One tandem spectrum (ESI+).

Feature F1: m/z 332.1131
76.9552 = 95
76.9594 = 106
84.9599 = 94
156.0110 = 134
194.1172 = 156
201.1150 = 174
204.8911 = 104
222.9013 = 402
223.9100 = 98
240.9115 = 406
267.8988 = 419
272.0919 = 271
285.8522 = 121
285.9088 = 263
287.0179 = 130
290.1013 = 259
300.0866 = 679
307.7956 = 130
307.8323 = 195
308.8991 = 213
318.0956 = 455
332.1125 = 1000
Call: Mass differences fit CH4O to 300.0866, C2H4O2 to 272.0919. Observed at 4.2 min.

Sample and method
Instrument: Q Exactive
Run type: pooled QC
Dataset: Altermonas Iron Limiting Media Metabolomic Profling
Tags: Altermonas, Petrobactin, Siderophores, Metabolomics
